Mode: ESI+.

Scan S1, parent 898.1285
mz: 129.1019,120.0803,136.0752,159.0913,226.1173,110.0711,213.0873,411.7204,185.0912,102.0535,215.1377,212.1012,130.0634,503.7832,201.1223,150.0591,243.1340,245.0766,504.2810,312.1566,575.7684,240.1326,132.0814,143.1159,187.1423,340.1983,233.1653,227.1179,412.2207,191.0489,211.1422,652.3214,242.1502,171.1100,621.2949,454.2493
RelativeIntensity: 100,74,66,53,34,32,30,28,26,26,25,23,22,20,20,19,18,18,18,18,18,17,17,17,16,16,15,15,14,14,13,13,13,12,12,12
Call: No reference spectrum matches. No formula scored well. Low-mass fragments fit 159.0913 C10H11N2+, 132.0814 C9H10N+. Commonly read as 159.0913 (tryptophan immonium), though other structures fit. Retention time: 6.4 min.

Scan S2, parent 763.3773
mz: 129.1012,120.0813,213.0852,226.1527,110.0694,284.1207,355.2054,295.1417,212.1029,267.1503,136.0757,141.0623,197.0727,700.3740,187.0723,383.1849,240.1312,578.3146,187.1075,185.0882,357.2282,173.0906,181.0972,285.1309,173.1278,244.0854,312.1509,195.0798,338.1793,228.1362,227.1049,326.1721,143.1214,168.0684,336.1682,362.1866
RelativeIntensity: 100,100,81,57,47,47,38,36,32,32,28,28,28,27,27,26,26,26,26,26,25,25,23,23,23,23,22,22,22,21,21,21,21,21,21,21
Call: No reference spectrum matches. No formula scored well. Low-mass fragments fit 136.0757 C8H10NO+. Commonly read as 136.0757 (tyrosine immonium), though other structures fit. Retention time: 4.8 min.

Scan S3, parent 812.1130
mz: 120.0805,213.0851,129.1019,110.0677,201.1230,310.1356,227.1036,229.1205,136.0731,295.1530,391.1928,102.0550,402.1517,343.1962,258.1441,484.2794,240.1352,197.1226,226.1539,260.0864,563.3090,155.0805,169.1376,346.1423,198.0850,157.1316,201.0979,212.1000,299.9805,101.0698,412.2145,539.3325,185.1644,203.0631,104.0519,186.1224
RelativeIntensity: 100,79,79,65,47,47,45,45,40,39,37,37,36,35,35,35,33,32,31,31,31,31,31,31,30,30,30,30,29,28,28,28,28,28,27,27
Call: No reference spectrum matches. No formula scored well. Low-mass fragments fit 102.0550 C4H8NO2+, 101.0698 C4H9N2O+. Retention time: 5.0 min.

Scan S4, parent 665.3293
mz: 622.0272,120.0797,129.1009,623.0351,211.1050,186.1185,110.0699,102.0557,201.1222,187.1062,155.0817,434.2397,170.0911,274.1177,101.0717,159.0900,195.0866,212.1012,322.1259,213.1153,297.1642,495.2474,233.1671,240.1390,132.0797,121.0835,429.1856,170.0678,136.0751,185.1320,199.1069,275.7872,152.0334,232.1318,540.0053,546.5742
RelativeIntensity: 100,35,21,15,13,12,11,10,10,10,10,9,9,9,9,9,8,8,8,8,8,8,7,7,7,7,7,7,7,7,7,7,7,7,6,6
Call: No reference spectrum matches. No formula scored well. Low-mass fragments fit 102.0557 C4H8NO2+, 101.0717 C4H9N2O+. Retention time: 5.7 min.

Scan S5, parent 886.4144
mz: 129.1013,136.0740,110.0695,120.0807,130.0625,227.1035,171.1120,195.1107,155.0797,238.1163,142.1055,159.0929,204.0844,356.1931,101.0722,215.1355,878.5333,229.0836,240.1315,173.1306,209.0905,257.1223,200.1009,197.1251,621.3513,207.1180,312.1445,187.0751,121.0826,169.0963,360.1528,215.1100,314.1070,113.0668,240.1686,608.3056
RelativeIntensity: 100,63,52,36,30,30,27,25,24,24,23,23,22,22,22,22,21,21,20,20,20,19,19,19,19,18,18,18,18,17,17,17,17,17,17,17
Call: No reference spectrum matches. No formula scored well. Retention time: 5.7 min.

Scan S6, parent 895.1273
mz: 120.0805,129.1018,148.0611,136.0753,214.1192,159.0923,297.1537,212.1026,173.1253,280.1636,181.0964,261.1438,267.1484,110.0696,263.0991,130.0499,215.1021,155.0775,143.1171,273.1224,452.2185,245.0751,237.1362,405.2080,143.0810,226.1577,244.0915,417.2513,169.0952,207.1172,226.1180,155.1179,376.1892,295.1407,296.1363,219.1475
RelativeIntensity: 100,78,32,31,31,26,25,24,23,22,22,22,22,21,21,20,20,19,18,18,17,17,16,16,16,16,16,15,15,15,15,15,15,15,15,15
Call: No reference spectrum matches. No formula scored well. Low-mass fragments fit 155.1179 C8H15N2O+, 143.0810 C6H11N2O2+, 130.0499 C5H8NO3+. Retention time: 6.0 min.

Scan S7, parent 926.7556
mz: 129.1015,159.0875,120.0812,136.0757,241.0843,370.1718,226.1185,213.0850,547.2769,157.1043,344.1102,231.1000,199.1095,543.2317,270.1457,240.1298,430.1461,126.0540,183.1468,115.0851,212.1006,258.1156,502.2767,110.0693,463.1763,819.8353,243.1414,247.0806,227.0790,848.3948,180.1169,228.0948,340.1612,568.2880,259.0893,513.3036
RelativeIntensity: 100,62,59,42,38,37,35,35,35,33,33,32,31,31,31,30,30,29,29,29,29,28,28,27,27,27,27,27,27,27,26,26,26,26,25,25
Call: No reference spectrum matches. No formula scored well. Low-mass fragments fit 136.0757 C8H10NO+. Commonly read as 136.0757 (tyrosine immonium), though other structures fit. Retention time: 5.7 min.

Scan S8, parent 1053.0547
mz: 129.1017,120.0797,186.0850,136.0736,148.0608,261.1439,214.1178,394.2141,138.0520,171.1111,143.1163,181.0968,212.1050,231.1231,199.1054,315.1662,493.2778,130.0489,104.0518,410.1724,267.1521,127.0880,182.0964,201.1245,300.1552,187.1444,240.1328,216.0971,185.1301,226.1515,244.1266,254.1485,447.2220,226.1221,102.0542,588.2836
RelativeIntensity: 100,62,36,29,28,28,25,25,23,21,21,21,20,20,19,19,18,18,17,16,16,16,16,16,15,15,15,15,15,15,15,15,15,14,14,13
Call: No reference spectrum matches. No formula scored well. Low-mass fragments fit 130.0489 C5H8NO3+, 102.0542 C4H8NO2+. Retention time: 5.9 min.

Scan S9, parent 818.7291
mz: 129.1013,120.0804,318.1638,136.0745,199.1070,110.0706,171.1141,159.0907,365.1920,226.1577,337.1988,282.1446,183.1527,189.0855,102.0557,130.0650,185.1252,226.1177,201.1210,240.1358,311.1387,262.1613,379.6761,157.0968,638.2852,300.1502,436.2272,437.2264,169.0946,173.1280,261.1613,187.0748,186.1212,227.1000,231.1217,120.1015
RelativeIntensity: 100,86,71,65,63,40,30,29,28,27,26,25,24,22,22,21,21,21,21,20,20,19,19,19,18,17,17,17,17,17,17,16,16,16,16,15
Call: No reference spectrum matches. No formula scored well. Low-mass fragments fit 159.0907 C10H11N2+, 130.0650 C9H8N+, 120.1015 C5H14NO2+, 102.0557 C4H8NO2+. Commonly read as 159.0907 (tryptophan immonium), 130.0650 (indole methylene), though other structures fit. Retention time: 5.8 min.

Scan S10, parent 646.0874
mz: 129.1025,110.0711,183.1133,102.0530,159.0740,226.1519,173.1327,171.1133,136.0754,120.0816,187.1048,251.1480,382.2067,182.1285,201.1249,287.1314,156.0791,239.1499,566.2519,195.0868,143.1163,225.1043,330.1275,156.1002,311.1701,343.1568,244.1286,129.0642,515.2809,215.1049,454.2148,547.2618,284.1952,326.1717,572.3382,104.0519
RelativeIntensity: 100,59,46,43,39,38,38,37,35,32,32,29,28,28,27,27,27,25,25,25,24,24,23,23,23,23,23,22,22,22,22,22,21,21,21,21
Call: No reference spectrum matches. No formula scored well. Low-mass fragments fit 173.1327 C13H17+. Retention time: 5.0 min.

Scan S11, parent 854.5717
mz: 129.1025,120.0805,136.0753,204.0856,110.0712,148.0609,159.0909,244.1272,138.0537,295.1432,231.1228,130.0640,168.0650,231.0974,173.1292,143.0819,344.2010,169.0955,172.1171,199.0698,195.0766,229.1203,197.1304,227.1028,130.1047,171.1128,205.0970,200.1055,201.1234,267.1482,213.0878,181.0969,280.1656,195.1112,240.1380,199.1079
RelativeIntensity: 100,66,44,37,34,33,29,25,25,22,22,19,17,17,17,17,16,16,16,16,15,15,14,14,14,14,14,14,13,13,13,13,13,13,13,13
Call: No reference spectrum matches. No formula scored well. Low-mass fragments fit 159.0909 C10H11N2+. Commonly read as 159.0909 (tryptophan immonium), though other structures fit. Retention time: 6.1 min.

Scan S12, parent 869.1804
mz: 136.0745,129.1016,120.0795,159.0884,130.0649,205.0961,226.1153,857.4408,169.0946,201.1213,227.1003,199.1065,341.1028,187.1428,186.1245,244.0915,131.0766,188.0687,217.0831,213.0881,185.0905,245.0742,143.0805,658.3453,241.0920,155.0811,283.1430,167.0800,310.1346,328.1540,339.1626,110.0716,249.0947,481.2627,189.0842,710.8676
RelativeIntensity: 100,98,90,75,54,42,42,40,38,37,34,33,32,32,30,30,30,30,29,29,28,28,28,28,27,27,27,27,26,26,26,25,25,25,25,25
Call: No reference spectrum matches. No formula scored well. Low-mass fragments fit 143.0805 C6H11N2O2+, 130.0649 C9H8N+. Commonly read as 130.0649 (indole methylene), though other structures fit. Retention time: 5.9 min.

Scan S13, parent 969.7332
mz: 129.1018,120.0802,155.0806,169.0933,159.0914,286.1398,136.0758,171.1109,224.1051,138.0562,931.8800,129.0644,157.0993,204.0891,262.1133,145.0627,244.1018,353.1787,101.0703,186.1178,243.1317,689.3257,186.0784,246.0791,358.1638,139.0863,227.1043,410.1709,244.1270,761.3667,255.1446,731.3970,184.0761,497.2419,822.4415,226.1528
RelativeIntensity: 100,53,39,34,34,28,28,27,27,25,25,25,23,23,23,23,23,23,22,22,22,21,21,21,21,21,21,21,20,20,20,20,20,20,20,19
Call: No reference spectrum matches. No formula scored well. Low-mass fragments fit 136.0758 C8H10NO+, 101.0703 C4H9N2O+. Commonly read as 136.0758 (tyrosine immonium), though other structures fit. Retention time: 6.1 min.

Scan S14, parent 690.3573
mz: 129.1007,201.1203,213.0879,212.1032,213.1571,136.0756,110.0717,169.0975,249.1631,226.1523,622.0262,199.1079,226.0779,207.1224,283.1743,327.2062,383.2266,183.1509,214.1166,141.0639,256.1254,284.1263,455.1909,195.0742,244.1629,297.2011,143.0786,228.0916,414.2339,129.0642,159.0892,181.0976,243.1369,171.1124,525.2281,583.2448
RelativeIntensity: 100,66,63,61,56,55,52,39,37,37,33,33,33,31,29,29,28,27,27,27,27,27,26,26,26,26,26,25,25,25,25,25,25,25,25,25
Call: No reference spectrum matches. No formula scored well. Retention time: 4.9 min.

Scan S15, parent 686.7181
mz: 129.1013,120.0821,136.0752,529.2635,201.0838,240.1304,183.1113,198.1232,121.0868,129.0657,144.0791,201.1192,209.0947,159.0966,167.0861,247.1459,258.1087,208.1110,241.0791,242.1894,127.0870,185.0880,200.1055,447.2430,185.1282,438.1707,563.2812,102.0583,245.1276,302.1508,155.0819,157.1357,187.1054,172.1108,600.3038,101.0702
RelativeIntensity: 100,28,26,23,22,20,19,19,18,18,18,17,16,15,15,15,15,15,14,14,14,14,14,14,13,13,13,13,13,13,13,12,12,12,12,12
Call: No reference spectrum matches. No formula scored well. Low-mass fragments fit 127.0870 C6H11N2O+, 101.0702 C4H9N2O+. Retention time: 6.4 min.

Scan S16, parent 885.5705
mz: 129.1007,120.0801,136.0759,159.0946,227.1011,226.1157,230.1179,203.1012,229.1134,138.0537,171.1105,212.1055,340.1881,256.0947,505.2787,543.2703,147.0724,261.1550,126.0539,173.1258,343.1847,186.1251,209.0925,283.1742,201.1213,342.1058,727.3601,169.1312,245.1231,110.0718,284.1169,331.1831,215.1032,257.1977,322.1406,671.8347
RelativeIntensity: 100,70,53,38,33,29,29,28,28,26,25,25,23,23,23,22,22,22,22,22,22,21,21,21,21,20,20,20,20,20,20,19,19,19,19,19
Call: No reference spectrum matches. No formula scored well. Low-mass fragments fit 136.0759 C8H10NO+. Commonly read as 136.0759 (tyrosine immonium), though other structures fit. Retention time: 5.9 min.

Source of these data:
Sample origin: Homo sapiens
Mass spectrometer: maXis
Sample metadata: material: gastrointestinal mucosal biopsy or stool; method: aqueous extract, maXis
Data set: Human dataset
Keywords: Human, Gastrointestinal tract
